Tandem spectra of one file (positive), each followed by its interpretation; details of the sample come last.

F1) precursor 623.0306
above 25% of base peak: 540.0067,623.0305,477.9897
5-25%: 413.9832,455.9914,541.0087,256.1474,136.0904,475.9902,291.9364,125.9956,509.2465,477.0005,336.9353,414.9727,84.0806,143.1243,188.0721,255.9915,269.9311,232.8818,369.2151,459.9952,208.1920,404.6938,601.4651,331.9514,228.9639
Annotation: By mass alone: 84.0806 C5H10N+. Formula: undetermined. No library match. It comes off at 262 s.

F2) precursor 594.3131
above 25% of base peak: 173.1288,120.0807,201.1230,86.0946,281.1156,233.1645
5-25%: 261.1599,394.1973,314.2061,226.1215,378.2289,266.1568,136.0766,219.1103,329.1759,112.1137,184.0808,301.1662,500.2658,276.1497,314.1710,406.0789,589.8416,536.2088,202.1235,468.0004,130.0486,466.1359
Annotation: Ion formula probably C28H44N5O9+. Confidence 0.60. It comes off at 215 s.
Assigned peaks: m/z 394.1973 C19H28N3O6+; m/z 378.2289 C21H32NO5+; m/z 329.1759 C20H25O4+; m/z 314.1710 C14H24N3O5+; m/z 276.1497 C18H18N3+; m/z 261.1599 C15H21N2O2+; m/z 233.1645 C14H21N2O+; m/z 201.1230 C9H17N2O3+; m/z 184.0808 C5H14NO6+; m/z 173.1288 C8H17N2O2+; m/z 136.0766 C8H10NO+; m/z 120.0807 C8H10N+
Chance of each structure for C28H43N5O9 [M+H]+: CC(C)CC(NC(=O)C(NC(=O)C(N)CCC(=O)O)C(C)C)C(=O)NC(Cc1ccccc1)C(=O)NC(CO)C(=O)O 0.12; CCC(C)C(NC(=O)C(NC(=O)C(N)C(C)O)C(C)C)C(=O)NC(Cc1ccccc1)C(=O)NC(CC(=O)O)C(=O)O (in silico) 0.05; CCC(C)C(NC(=O)C(CO)NC(=O)C(CC(=O)O)NC(=O)C(Cc1ccccc1)NC(=O)C(N)CC(C)C)C(=O)O (in silico) 0.03; not listed 0.80

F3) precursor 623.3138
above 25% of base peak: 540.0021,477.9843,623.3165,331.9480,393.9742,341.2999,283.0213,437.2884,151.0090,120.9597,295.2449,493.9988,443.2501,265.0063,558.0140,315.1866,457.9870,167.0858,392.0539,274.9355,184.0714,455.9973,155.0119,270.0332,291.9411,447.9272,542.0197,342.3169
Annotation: Precursor loses C6H12O6 to 443.2501. Formula: undetermined. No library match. It comes off at 425 s.

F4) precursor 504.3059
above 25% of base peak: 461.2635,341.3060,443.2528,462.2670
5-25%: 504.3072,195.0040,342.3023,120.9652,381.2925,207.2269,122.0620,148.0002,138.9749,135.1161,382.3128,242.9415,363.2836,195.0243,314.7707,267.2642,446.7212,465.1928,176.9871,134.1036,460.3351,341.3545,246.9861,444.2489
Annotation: A weak lead: LPE 18:0, C23H48NO7P, [M+Na]+. Confidence 0.60. It comes off at 443 s.
Assigned peaks: m/z 504.3072 C23H48NNaO7P+ (precursor); m/z 461.2635 C21H43NaO7P+ (C2H5N lost); m/z 444.2489 C20H40NNaO6P+ (C3H8O lost); m/z 443.2528 C21H41NaO6P+ (C2H7NO lost); m/z 342.3023 C20H40NO3+; m/z 341.3060 C21H41O3+; m/z 135.1161 C10H15+

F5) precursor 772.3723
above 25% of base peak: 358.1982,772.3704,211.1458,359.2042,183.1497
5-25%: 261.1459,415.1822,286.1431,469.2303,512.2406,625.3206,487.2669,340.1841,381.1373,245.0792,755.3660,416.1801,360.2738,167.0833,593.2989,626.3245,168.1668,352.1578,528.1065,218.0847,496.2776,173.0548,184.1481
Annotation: Ion C33H54N7O14+, likely [M+H]+ of C33H53N7O14; structure open. A better scan would help confirm this. Confidence 0.85. It comes off at 195 s.
Assigned peaks: m/z 772.3704 C33H54N7O14+ (precursor); m/z 528.1065 C20H22N3O14+; m/z 512.2406 C15H38N5O14+; m/z 211.1458 C11H19N2O2+; m/z 183.1497 C10H19N2O+; m/z 173.0548 C6H9N2O4+

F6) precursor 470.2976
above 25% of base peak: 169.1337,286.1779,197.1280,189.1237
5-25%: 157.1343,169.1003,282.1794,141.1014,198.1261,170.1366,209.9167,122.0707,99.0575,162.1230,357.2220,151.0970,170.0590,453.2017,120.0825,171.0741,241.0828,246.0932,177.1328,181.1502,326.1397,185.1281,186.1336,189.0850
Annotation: Ion formula probably C22H40N5O6+. Confidence 0.58. It comes off at 178 s.
Assigned peaks: m/z 246.0932 C17H12NO+; m/z 241.0828 C10H13N2O5+; m/z 198.1261 C14H16N+; m/z 197.1280 C10H17N2O2+; m/z 189.1237 C8H17N2O3+; m/z 186.1336 C7H16N5O+; m/z 185.1281 C9H17N2O2+; m/z 169.1337 C9H17N2O+; m/z 169.1003 C13H13+; m/z 162.1230 C6H16N3O2+; m/z 157.1343 C8H17N2O+; m/z 141.1014 C7H13N2O+; m/z 122.0707 C6H8N3+
Chance of each structure for C22H39N5O6 [M+H]+: CC(C)CC(=O)NC(CCN)C(=O)N1CCCC1C(=O)NC(C(=O)NC(C)C(=O)O)C(C)C (in silico) 0.11; not listed 0.89

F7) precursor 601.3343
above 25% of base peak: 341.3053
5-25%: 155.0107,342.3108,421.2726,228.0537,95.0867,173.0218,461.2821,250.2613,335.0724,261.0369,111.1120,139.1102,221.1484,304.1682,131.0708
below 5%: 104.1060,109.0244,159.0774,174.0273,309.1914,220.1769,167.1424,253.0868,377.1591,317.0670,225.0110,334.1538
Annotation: Probably LPI 18:0, C27H53O12P, as [M+H]+. Confidence 0.75. It comes off at 426 s.
Assigned peaks: m/z 421.2726 C21H42O6P+; m/z 377.1591 C13H30O10P+; m/z 341.3053 C21H41O3+; m/z 335.0724 C9H20O11P+; m/z 309.1914 C14H29O7+; m/z 261.0369 C6H14O9P+; m/z 253.0868 C16H13O3+; m/z 173.0218 C3H10O6P+; m/z 167.1424 C11H19O+; m/z 155.0107 C3H8O5P+; m/z 131.0708 C6H11O3+; m/z 95.0867 C7H11+

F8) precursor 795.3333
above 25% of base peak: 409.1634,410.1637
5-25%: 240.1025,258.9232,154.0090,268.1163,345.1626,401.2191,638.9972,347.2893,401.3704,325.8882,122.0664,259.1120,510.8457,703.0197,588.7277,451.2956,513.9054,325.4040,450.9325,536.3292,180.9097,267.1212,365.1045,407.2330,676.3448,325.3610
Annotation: Ion formula probably C44H52NaO12+. Another ion of the same compound would help confirm this. Confidence 0.57. It comes off at 326 s.
Assigned peaks: m/z 451.2956 C31H40NaO+; m/z 407.2330 C28H32NaO+; m/z 401.2191 C20H33O8+; m/z 347.2893 C21H40NaO2+; m/z 259.1120 C19H15O+

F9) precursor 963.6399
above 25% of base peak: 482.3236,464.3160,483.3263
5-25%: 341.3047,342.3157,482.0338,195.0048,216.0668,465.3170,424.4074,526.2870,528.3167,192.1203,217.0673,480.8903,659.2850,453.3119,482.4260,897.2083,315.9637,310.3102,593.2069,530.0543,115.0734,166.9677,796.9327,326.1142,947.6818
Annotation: The ion is C46H97N2O14P2+. A better scan would help confirm this. Confidence 0.92. It comes off at 442 s.
Assigned peaks: m/z 342.3157 C24H40N+; m/z 341.3047 C21H41O3+; m/z 310.3102 C20H40NO+; m/z 216.0668 C12H10NO3+

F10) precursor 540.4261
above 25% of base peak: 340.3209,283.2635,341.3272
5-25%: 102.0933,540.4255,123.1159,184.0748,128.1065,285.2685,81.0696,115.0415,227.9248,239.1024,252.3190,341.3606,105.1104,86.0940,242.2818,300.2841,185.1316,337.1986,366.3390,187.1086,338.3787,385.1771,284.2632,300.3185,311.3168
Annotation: Ion formula probably C31H58NO6+. Confidence 0.63. It comes off at 467 s.
Assigned peaks: m/z 540.4255 C31H58NO6+ (precursor); m/z 366.3390 C23H44NO2+; m/z 340.3209 C21H42NO2+; m/z 338.3787 C23H48N+; m/z 283.2635 C18H35O2+; m/z 185.1316 C14H17+; m/z 184.0748 C12H10NO+; m/z 128.1065 C7H14NO+; m/z 123.1159 C9H15+; m/z 81.0696 C6H9+

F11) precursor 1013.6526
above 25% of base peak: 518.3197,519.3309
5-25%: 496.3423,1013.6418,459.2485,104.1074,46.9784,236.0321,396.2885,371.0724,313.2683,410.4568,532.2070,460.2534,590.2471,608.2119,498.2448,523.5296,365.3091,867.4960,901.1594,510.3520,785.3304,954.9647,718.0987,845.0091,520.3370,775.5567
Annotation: A weak lead: LPC 16:0, C24H50NO7P, [2M+Na]+. Another ion of the same compound would help confirm this. Confidence 0.67. It comes off at 405 s.
Assigned peaks: m/z 104.1074 C5H14NO+

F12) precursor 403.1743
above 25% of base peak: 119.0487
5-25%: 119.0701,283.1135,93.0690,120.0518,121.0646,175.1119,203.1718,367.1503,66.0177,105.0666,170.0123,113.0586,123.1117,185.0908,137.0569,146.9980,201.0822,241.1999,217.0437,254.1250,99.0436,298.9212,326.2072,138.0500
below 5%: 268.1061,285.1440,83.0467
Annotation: Ion formula probably C22H27O7+. Confidence 0.77. It comes off at 330 s.
Assigned peaks: m/z 283.1135 C21H15O+; m/z 175.1119 C12H15O+; m/z 121.0646 C8H9O+; m/z 119.0701 C5H11O3+; m/z 119.0487 C8H7O+; m/z 113.0586 C6H9O2+; m/z 99.0436 C5H7O2+; m/z 93.0690 C7H9+

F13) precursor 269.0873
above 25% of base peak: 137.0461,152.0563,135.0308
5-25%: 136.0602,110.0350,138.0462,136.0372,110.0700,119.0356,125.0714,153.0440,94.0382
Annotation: [M+H]+ of C10H12N4O5, probably Inosine, O=c1nc[nH]c2c1ncn2C1OC(CO)C(O)C1O. Likely class: Purine nucleosides. Confidence 0.83. It comes off at 37 s.
Assigned peaks: m/z 152.0563 C4H10NO5+; m/z 137.0461 C5H5N4O+ (piece *n1cnc2c(=O)nc[nH]c21); m/z 136.0602 C4H10NO4+; m/z 135.0308 C5H3N4O+ (piece *n1cnc2c(=O)nc[nH]c21); m/z 125.0714 C6H9N2O+; m/z 119.0356 C5H3N4+; m/z 110.0700 C5H8N3+; m/z 110.0350 C4H4N3O+
Chance of each structure for C10H12N4O5 [M+H]+: Inosine, O=c1nc[nH]c2c1ncn2C1OC(CO)C(O)C1O 0.83; not listed 0.17

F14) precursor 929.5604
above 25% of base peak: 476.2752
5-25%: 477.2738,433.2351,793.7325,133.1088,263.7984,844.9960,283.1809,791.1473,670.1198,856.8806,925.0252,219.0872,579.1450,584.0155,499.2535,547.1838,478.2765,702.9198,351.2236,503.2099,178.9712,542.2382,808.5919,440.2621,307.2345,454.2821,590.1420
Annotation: Probably LPE 16:0, C21H44NO7P, as [2M+Na]+. Another ion of the same compound would help confirm this. Confidence 0.74. It comes off at 403 s.
Assigned peaks: m/z 307.2345 C16H32N2NaO2+

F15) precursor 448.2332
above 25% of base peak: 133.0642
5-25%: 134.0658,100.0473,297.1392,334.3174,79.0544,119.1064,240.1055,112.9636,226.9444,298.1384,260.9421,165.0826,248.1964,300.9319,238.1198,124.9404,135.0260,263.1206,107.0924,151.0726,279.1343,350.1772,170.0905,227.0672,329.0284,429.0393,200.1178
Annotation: Ion formula probably C24H34NO7+. Another ion of the same compound would help confirm this. Confidence 0.72. It comes off at 350 s.
Assigned peaks: m/z 350.1772 C22H24NO3+ (C2H10O4 lost); m/z 133.0642 C9H9O+; m/z 119.1064 C6H15O2+; m/z 79.0544 C6H7+

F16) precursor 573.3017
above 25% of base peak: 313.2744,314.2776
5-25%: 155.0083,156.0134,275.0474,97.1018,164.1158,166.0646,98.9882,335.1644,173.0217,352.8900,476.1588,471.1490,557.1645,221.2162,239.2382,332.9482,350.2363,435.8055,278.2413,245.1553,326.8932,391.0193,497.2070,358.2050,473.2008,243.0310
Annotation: A weak lead: LPI 16:0, C25H49O12P, [M+H]+. A better scan would help confirm this. Confidence 0.69. It comes off at 389 s.
Assigned peaks: m/z 335.1644 C15H28O6P+; m/z 313.2744 C19H37O3+; m/z 245.1553 C16H21O2+; m/z 239.2382 C16H31O+; m/z 173.0217 C3H10O6P+; m/z 97.1018 C7H13+

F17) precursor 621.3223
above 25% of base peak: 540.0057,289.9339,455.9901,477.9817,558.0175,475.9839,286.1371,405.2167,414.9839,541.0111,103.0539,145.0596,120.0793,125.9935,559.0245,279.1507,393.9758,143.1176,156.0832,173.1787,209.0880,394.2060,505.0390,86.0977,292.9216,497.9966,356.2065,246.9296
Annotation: By mass alone: 145.0596 C5H9N2O3+, 86.0977 C5H12N+. Possible markers: 86.0977 (leucine or isoleucine immonium). Formula: undetermined. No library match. It comes off at 226 s.

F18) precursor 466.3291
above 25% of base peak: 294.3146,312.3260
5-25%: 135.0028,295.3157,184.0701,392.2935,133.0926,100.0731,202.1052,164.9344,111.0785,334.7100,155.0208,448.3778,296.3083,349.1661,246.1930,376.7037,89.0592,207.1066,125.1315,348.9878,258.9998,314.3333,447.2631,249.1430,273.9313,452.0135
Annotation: Ion formula probably C23H49NO6P+. Much of the strong signal is not assigned to this ion. It comes off at 458 s.

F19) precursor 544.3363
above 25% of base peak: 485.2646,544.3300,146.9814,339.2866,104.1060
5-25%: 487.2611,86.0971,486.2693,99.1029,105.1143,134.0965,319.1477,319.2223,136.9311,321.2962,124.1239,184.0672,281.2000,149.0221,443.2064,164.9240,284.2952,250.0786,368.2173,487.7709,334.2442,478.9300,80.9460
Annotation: Ion formula probably C26H52NNaO7P+. Likely class: Glycerophospholipids. Confidence 0.58. It comes off at 416 s.
Assigned peaks: m/z 485.2646 C23H43NaO7P+ (C3H9N lost); m/z 319.2223 C18H32NaO3+; m/z 284.2952 C18H38NO+; m/z 146.9814 C2H5NaO4P+; m/z 134.0965 C9H12N+; m/z 104.1060 C5H14NO+; m/z 86.0971 C5H12N+

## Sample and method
Mass spectrometer: maXis
Study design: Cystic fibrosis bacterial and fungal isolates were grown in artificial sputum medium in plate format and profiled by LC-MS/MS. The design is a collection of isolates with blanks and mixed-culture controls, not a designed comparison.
Sample: run type: blank
Dataset: CF Strains ASM Media
Accession: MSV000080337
